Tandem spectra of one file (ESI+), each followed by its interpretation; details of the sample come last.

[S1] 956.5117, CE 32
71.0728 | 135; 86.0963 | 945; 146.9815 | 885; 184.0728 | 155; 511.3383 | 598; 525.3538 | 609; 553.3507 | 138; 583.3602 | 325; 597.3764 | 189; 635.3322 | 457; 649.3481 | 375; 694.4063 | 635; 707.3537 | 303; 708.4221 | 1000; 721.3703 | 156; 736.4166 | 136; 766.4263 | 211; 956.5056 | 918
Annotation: By mass alone: 86.0963 C5H12N+. RT 5.8 min.

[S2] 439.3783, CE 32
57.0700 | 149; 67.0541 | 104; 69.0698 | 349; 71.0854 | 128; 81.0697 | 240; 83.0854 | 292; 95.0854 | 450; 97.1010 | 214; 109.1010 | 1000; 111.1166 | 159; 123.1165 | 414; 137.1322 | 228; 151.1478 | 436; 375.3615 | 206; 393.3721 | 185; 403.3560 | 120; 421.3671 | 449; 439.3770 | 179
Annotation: Ion C27H51O4+, likely [M+H]+ of C27H50O4; structure open. The spectrum may be mixed. RT 5.9 min.

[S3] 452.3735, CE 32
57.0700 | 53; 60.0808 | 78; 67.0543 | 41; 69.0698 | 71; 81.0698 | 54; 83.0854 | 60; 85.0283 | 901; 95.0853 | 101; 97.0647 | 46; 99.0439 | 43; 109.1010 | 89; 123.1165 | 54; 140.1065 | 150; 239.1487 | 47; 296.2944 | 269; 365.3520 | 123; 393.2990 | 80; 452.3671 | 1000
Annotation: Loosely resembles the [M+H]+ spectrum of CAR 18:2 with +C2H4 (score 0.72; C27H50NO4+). By mass alone: 109.1010 C8H13+, 95.0853 C7H11+, 85.0283 C4H5O2+, 83.0854 C6H11+, 81.0698 C6H9+, 69.0698 C5H9+, 60.0808 C3H10N+, 57.0700 C4H9+. The spectrum may be mixed. RT 5.9 min.

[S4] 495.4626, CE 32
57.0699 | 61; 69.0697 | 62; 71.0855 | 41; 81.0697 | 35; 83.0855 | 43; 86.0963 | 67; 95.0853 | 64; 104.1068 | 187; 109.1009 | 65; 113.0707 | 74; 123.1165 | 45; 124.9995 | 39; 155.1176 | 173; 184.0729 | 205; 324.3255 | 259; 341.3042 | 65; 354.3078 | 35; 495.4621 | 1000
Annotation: By mass alone: 113.0707 C5H9N2O+, 109.1009 C8H13+, 104.1068 C5H14NO+, 95.0853 C7H11+, 86.0963 C5H12N+, 83.0855 C6H11+, 69.0697 C5H9+, 57.0699 C4H9+. RT 6.0 min.

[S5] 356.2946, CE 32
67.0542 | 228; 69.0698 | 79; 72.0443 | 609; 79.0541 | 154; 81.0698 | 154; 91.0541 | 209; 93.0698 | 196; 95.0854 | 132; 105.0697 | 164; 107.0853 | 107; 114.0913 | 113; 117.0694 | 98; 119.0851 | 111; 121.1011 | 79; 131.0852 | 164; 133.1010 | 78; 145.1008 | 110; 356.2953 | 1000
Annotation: Tentatively the lipid FA 22:6 amide of dimethylamine (C24H37NO, [M+H]+). RT 6.1 min.

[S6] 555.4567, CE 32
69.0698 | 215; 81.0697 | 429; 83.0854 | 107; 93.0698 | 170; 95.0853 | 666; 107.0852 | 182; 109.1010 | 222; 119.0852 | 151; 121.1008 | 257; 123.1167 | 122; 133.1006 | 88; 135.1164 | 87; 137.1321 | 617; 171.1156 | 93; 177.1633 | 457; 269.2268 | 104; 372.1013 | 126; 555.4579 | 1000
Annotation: Tentative formulas, best first: C40H59O+, score 0.66. By mass alone: 137.1321 C10H17+, 119.0852 C9H11+, 109.1010 C8H13+, 107.0852 C8H11+, 95.0853 C7H11+, 93.0698 C7H9+, 81.0697 C6H9+, 69.0698 C5H9+. RT 6.1 min.

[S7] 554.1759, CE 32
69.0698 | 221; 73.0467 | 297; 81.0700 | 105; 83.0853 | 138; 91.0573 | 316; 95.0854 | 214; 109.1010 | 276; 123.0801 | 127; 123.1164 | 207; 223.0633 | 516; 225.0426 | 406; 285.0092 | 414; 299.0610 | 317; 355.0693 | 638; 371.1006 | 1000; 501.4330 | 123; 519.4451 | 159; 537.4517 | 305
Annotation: Likely Aseripide, CC(C(=O)O)c1cccc(NC(=O)NCC(=O)N2C(C(=O)OC(C)(C)C)CSC2c2ccccc2F)c1 or a close isomer (C26H30FN3O6S, [M+Na]+). Class: Carboxylic acids and derivatives. RT 6.2 min.
Ranked candidates for C26H30FN3O6S [M+Na]+: Aseripide, CC(C(=O)O)c1cccc(NC(=O)NCC(=O)N2C(C(=O)OC(C)(C)C)CSC2c2ccccc2F)c1, p=0.79 | something else, p=0.21

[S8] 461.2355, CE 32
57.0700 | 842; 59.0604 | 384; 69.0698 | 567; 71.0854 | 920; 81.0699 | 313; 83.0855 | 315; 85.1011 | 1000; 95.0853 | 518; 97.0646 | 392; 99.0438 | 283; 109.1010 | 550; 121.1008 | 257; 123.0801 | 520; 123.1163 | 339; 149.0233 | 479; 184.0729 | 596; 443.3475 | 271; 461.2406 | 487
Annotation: By mass alone: 109.1010 C8H13+, 95.0853 C7H11+, 85.1011 C6H13+, 83.0855 C6H11+, 71.0854 C5H11+, 69.0698 C5H9+, 59.0604 C2H7N2+, 57.0700 C4H9+. The spectrum may be mixed. RT 6.2 min.

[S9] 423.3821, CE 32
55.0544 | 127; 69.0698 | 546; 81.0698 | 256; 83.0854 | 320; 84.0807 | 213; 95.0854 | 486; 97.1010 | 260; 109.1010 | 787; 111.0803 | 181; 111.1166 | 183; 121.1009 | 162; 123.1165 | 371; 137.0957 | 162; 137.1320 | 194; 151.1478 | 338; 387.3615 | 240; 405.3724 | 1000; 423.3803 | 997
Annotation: Precursor loses H2O to 405.3724, 2 H2O to 387.3615. By mass alone: 151.1478 C11H19+, 109.1010 C8H13+, 97.1010 C7H13+, 95.0854 C7H11+, 84.0807 C5H10N+, 83.0854 C6H11+, 81.0698 C6H9+, 69.0698 C5H9+. RT 6.3 min.

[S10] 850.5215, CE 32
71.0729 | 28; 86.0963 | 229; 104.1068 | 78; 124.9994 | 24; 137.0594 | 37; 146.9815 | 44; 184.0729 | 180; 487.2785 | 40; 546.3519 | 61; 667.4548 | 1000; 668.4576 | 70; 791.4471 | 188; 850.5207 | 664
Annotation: Ion C44H78NNaO11P+, likely [M+Na]+ of C44H78NO11P; structure open. Class: Glycerophospholipids. RT 6.3 min.
Ranked candidates for C44H78NO11P [M+Na]+: CCCCCC=CCC1C(=CC2OC2CCCC(=O)OC(COC(=O)CCCCCCCCCCCCCCC)COP(=O)([O-])OCC[N+](C)(C)C)C(=O)CC1O, p=0.25 | CCCCCC=CCC=CCCCCCCCC(=O)OCC(COP(=O)([O-])OCC[N+](C)(C)C)OC(=O)CC=CCC1C(O)CC(O)C1C=CC(O)CCCCC, p=0.07 | CCCCCC=CCC=CCCCCCCCC(=O)OC(COC(=O)CC=CCC1C(O)CC(O)C1C=CC(O)CCCCC)COP(=O)([O-])OCC[N+](C)(C)C, p=0.06 | something else, p=0.62

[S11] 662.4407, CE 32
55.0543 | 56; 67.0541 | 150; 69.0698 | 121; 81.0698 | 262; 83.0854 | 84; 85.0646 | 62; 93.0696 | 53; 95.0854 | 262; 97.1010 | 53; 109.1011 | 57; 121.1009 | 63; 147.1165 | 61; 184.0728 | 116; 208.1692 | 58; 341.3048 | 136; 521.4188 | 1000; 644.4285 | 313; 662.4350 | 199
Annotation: Tentative formulas, best first: C34H65NO9P+, score 0.55; C41H60NO6+, score 0.37. The first would be C34H64NO9P as [M+H]+. Precursor loses H2O to 644.4285, C2H8NO4P to 521.4188. By mass alone: 147.1165 C11H15+, 109.1011 C8H13+, 95.0854 C7H11+, 83.0854 C6H11+, 81.0698 C6H9+, 69.0698 C5H9+, 67.0541 C5H7+, 55.0543 C4H7+. RT 6.6 min.

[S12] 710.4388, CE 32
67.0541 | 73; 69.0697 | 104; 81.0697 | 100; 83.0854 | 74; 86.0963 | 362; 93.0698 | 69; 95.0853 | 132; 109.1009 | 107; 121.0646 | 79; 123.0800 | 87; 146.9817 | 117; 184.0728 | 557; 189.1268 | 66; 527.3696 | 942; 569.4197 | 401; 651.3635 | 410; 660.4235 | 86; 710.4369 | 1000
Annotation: Ion formula probably C36H66NNaO9P+. Class: Glycerophospholipids. Another ion of the same compound would help confirm this. RT 6.6 min.

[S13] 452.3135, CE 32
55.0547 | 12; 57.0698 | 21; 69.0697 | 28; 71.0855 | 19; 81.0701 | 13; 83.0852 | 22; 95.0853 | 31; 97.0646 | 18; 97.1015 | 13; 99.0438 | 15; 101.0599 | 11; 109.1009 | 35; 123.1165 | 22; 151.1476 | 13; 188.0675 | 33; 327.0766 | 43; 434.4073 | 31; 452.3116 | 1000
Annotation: Ion C27H43NNaO3+, likely [M+Na]+ of C27H43NO3; structure open. Another ion of the same compound would help confirm this. RT 6.7 min.

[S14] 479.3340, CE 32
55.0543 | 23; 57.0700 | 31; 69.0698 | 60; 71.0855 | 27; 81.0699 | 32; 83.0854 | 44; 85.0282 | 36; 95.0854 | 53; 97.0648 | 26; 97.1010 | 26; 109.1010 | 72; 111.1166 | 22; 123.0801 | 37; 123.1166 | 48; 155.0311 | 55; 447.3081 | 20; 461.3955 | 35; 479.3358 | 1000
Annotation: Ion formula probably C26H48NaO6+. RT 6.7 min.

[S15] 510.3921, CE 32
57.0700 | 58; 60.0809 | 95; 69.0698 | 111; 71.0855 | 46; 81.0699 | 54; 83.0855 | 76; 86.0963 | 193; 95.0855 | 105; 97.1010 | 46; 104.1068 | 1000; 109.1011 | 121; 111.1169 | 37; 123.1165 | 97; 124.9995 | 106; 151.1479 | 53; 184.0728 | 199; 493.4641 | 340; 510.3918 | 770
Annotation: Tentatively the lipid LPC O-18:0 (C26H56NO6P, [M+H]+). The spectrum may be mixed. RT 6.8 min.

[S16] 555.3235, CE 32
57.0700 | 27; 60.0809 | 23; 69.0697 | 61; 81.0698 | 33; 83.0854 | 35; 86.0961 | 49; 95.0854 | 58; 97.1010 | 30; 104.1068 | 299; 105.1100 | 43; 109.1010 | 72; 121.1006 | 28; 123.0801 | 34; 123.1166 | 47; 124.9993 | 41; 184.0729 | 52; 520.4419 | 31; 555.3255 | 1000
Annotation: Ion C27H52KN2O5S+, likely [M+K]+ of C27H52N2O5S; structure open. Class: Fatty Acyls. Another ion of the same compound would help confirm this. RT 6.8 min.

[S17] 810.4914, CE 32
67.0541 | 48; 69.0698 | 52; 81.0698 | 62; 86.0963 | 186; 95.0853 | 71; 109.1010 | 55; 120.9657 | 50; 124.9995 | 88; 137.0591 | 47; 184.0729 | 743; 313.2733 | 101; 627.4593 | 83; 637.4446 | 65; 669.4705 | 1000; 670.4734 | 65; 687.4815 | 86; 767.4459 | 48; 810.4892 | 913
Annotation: Ion formula probably C41H74NNaO11P+. Another ion of the same compound would help confirm this. RT 6.9 min.

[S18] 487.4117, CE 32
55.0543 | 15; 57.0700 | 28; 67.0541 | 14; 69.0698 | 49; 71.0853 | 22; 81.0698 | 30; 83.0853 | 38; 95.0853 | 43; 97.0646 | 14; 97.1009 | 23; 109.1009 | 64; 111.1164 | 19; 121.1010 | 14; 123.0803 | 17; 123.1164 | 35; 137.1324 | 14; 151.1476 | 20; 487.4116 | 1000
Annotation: Ion C30H56NaO3+, likely [M+Na]+ of C30H56O3; structure open. Another ion of the same compound would help confirm this. RT 7.0 min.

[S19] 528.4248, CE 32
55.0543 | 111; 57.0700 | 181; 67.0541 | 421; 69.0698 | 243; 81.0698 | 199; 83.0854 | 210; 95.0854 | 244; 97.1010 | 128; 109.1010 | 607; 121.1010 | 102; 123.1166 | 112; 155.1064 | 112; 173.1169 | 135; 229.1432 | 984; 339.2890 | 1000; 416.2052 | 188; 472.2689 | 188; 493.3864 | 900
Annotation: Ion C30H58NO6+, likely [M+NH4]+ of C30H54O6; structure open. Class: Glycerolipids. RT 7.0 min.

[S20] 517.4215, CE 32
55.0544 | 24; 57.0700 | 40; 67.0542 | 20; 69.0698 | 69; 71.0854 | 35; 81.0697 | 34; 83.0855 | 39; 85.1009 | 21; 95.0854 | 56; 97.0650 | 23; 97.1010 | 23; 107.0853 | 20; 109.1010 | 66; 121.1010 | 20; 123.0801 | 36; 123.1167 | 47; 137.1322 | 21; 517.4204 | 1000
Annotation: Ion C31H58NaO4+, likely [M+Na]+ of C31H58O4; structure open. Another ion of the same compound would help confirm this. RT 7.0 min.

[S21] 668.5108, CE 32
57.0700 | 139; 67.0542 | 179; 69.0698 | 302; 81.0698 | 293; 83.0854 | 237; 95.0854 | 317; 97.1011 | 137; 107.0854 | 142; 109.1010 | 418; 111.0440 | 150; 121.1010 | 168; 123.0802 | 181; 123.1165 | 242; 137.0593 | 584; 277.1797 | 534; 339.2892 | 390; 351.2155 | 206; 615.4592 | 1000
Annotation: Ion formula probably C38H70NO8+. RT 7.2 min.

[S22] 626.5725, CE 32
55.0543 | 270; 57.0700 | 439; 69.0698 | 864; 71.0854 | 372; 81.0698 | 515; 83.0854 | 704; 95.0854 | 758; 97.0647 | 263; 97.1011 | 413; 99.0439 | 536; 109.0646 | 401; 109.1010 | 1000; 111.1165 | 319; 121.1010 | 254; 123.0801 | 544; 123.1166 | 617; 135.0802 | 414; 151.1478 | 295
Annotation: Ion formula probably C38H76NO5+. RT 7.4 min.

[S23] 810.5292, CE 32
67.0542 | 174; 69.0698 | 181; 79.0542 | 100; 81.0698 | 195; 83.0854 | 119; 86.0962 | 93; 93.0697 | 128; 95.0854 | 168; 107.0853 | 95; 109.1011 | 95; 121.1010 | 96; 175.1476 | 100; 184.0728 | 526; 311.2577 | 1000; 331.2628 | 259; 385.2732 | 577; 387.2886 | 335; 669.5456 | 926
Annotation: Tentatively the lipid PS 38:5 (C44H76NO10P, [M+H]+). RT 7.5 min.

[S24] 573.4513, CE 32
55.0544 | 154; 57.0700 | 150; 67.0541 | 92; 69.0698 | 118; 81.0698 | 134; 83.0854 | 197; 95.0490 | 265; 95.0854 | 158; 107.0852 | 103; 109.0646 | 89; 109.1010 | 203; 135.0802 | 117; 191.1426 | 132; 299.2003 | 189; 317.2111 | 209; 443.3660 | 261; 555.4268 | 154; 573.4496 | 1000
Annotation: Ion formula probably C36H61O5+. Another ion of the same compound would help confirm this. RT 7.8 min.

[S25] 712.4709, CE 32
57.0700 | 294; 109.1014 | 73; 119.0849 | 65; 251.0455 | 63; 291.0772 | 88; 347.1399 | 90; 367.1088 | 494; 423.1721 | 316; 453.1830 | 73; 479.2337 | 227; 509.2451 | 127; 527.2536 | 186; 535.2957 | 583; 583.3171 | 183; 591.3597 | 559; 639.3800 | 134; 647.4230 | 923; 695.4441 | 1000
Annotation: Precursor loses NH3 to 695.4441. By mass alone: 119.0849 C9H11+, 109.1014 C8H13+, 57.0700 C4H9+. RT 7.8 min.

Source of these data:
Organism or sample type: Mus musculus
Acquired on: Thermo Q Exactive HF hybrid Orbitrap
Run details: material: liver; medium: standard chow diet
Title: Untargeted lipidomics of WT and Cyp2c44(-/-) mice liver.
